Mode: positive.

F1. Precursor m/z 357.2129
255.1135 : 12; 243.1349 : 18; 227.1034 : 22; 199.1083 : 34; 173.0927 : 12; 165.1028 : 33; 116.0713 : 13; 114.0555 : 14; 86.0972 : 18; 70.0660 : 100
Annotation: Ranked ion formulas (unconfirmed): C16H29N4O5+ (score 0.57, explains 95%). If right, neutral C16H28N4O5, [M+H]+. If C16H29N4O5+: peaks explained: 243.1349 C11H19N2O4+, 227.1034 C10H15N2O4+, 199.1083 C9H15N2O3+, 173.0927 C7H13N2O3+, 165.1028 C9H13N2O+, 116.0713 C5H10NO2+, 114.0555 C5H8NO2+, 86.0972 C5H12N+, 70.0660 C4H8N+. RT = 6.9 min

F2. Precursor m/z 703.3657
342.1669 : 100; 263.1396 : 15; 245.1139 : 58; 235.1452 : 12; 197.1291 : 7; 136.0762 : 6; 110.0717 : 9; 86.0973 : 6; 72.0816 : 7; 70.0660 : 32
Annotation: Small ions: 136.0762 C8H10NO+, 110.0717 C5H8N3+, 86.0973 C5H12N+, 72.0816 C4H10N+, 70.0660 C4H8N+. Commonly read as 70.0660 (proline immonium), though other structures fit. RT = 6.9 min

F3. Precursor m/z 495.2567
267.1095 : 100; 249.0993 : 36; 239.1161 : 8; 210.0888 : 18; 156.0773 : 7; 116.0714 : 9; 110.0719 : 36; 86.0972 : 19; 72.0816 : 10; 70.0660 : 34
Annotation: Ion formula probably C22H35N6O7+. RT = 6.9 min.
Peak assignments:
  70.0660 = C4H8N+
  72.0816 = C4H10N+
  86.0972 = C5H12N+
  110.0719 = C5H8N3+
  116.0714 = C5H10NO2+
  156.0773 = C6H10N3O2+
  210.0888 = C9H12N3O3+
  249.0993 = C11H13N4O3+
  267.1095 = C11H15N4O4+

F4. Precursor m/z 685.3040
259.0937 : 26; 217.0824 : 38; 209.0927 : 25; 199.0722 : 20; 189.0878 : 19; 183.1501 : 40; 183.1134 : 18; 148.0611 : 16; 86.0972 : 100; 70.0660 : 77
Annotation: Small ions: 148.0611 C5H10NO4+, 86.0972 C5H12N+, 70.0660 C4H8N+. Commonly read as 86.0972 (leucine or isoleucine immonium), 70.0660 (proline immonium), though other structures fit. RT = 6.9 min

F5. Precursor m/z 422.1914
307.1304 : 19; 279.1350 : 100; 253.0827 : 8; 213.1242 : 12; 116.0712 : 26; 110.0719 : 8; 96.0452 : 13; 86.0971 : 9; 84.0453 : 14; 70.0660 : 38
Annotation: Ranked ion formulas (unconfirmed): C20H28N3O7+ (score 0.54, explains 87%). If right, neutral C20H27N3O7, [M+H]+. If C20H28N3O7+: fragments: 307.1304 C15H19N2O5+, 279.1350 C14H19N2O4+, 253.0827 C11H13N2O5+, 213.1242 C10H17N2O3+, 116.0712 C5H10NO2+, 110.0719 C5H8N3+, 96.0452 C5H6NO+, 86.0971 C5H12N+, 84.0453 C4H6NO+, 70.0660 C4H8N+. RT = 6.9 min

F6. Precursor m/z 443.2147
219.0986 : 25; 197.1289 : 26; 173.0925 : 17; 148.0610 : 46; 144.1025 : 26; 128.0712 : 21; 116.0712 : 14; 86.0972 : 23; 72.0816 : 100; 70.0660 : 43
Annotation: Small ions: 173.0925 C7H13N2O3+, 148.0610 C5H10NO4+, 144.1025 C7H14NO2+, 128.0712 C6H10NO2+, 116.0712 C5H10NO2+, 86.0972 C5H12N+, 72.0816 C4H10N+, 70.0660 C4H8N+. Commonly read as 86.0972 (leucine or isoleucine immonium), 70.0660 (proline immonium), though other structures fit. RT = 6.9 min

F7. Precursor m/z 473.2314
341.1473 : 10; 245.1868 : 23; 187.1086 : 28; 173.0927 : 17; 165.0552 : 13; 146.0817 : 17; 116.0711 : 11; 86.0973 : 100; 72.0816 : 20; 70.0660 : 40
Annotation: Small ions: 173.0927 C7H13N2O3+, 146.0817 C6H12NO3+, 116.0711 C5H10NO2+, 86.0973 C5H12N+, 72.0816 C4H10N+, 70.0660 C4H8N+. Commonly read as 86.0973 (leucine or isoleucine immonium), 70.0660 (proline immonium), though other structures fit. Ranked ion formulas (unconfirmed): C22H37N2O7S+ (score 0.23, explains 87%). RT = 6.9 min

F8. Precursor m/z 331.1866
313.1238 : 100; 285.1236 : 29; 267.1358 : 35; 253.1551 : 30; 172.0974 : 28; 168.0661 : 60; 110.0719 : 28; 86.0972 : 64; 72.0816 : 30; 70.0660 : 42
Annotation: Small ions: 172.0974 C8H14NO3+, 168.0661 C8H10NO3+, 110.0719 C5H8N3+, 86.0972 C5H12N+, 72.0816 C4H10N+, 70.0660 C4H8N+. Commonly read as 110.0719 (histidine immonium), 86.0972 (leucine or isoleucine immonium), 70.0660 (proline immonium), though other structures fit. RT = 6.9 min

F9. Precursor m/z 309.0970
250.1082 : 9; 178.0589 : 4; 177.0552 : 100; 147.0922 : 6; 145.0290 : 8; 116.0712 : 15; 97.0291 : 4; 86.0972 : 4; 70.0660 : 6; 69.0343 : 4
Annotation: Ion formula probably C15H17O7+. RT = 7.0 min.
Structure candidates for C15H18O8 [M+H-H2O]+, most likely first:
  COc1cc(C=CC(=O)OC2OC(CO)C(O)C2O)ccc1O 5%
  COc1cc(C=CC(=O)O)ccc1OC1OC(CO)C(O)C1O (in silico) 4%
  5-O-(trans-feruloyl)-arabinofuranose, COc1cc(C=CC(=O)OCC2OC(O)C(O)C2O)ccc1O 4%
  not listed 87%
Peak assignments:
  69.0343 = C4H5O+
  97.0291 = C5H5O2+
  145.0290 = C9H5O2+
  177.0552 = C10H9O3+

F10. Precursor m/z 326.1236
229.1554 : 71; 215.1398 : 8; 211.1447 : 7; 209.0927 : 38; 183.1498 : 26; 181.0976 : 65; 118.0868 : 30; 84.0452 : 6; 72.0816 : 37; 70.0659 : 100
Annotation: Ion formula C15H20NO7+; adduct and structure open. A better scan would help confirm this. Much of the strong signal is not assigned to this ion. RT = 7.0 min

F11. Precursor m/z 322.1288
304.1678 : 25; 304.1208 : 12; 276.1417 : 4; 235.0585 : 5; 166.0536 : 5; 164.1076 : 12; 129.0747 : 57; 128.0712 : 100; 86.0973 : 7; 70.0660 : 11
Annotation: Ion formula probably C16H20NO6+. A better scan would help confirm this. RT = 7.0 min.
Peak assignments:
  70.0660 = C4H8N+
  86.0973 = C5H12N+
  128.0712 = C6H10NO2+
  164.1076 = C10H14NO+

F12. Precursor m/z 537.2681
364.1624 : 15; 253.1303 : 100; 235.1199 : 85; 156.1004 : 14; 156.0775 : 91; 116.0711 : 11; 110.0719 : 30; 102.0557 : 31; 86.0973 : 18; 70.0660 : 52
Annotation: Small ions: 156.0775 C6H10N3O2+, 116.0711 C5H10NO2+, 110.0719 C5H8N3+, 102.0557 C4H8NO2+, 86.0973 C5H12N+, 70.0660 C4H8N+. Commonly read as 110.0719 (histidine immonium), 86.0973 (leucine or isoleucine immonium), 70.0660 (proline immonium), though other structures fit. RT = 7.0 min

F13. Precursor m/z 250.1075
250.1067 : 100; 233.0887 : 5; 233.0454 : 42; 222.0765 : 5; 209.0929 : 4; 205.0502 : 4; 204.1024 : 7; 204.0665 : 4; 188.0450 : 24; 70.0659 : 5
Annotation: Precursor loses C2H4 to 222.0765, CH2O2 to 204.1024. Small ions: 70.0659 C4H8N+. RT = 7.0 min

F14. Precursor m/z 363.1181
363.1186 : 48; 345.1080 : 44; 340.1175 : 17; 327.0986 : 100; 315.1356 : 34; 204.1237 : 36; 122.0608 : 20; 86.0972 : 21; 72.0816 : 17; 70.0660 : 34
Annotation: Precursor loses 2 H2O to 327.0986. Small ions: 122.0608 C7H8NO+, 86.0972 C5H12N+, 72.0816 C4H10N+, 70.0660 C4H8N+. Commonly read as 86.0972 (leucine or isoleucine immonium), 70.0660 (proline immonium), though other structures fit. RT = 7.0 min

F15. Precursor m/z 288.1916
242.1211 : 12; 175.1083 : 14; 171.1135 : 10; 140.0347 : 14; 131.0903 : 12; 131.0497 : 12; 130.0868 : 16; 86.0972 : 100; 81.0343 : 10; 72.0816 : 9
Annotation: Tentatively Ile-Gly-Val, CCC(C)C(N)C(=O)NCC(=O)NC(C(=O)O)C(C)C or a related isomer (C13H25N3O4, [M+H]+). RT = 7.0 min.
Structure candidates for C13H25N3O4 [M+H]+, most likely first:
  Ile-Gly-Val, CCC(C)C(N)C(=O)NCC(=O)NC(C(=O)O)C(C)C 51%
  Leu-Gly-Val, CC(C)CC(N)C(=O)NCC(=O)NC(C(=O)O)C(C)C 6%
  not listed 43%
Peak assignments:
  72.0816 = C4H10N+
  81.0343 = C5H5O+
  86.0972 = C5H12N+
  130.0868 = C6H12NO2+
  131.0497 = C9H7O+
  140.0347 = C6H6NO3+
  171.1135 = C8H15N2O2+
  175.1083 = C7H15N2O3+

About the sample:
Source given for the study: cereal vinegar sediment (food)
MS platform: Q Exactive HF-X
Study design: Untargeted LC-MS/MS profiling of the metabolite composition of cereal vinegar sediment, a precipitate from traditional grain vinegar. Runs are replicate extracts of the same sediment in positive mode; the hepatoprotective mouse study is not part of these runs.
Method: positive mode, HSS T3, Q Exactive HF-X
Material: cereal vinegar sediment
Extract: 80% methanol
Project: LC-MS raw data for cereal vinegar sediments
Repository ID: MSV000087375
